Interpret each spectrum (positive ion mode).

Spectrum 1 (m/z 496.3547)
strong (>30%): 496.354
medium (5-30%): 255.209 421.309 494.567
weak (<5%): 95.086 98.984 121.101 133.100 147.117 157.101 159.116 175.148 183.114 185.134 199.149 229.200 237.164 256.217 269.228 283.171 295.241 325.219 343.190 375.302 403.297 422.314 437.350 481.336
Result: Small ions: 159.116 C12H15+, 157.101 C12H13+, 147.117 C11H15+, 121.101 C9H13+, 95.086 C7H11+. Retention 8.6 min.

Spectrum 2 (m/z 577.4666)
strong (>30%): 339.326 [C22H43O2+] 340.329
medium (5-30%): 86.059 117.092 577.462 [C32H65O8+ (precursor)]
weak (<5%): 81.031 87.058 89.063 99.078 101.095 102.076 121.101 133.085 144.101 171.140 175.135 189.144 218.161 228.208 233.178 234.181 254.998 260.182 341.335 342.339 372.273 574.445 575.362
Result: Ion formula probably C32H65O8+. This scan alone may not settle the call. Estimated probability 0.79. Retention 8.6 min.

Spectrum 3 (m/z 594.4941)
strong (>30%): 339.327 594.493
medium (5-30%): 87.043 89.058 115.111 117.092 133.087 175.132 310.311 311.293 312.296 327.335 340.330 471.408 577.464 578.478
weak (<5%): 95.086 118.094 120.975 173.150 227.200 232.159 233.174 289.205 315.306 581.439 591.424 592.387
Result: C32H68NO8+; most likely C32H64O8 as [M+NH4]+. No structure assigned. Retention 8.6 min.

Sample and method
Organism or sample type: Homo sapiens
Acquired on: maXis impact HD
Study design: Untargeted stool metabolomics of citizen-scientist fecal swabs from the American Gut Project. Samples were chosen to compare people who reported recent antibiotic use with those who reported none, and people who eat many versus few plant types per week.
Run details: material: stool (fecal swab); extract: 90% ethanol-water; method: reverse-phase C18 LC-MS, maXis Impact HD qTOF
Title: American Gut Phase 1 - Metabolomics
Accession: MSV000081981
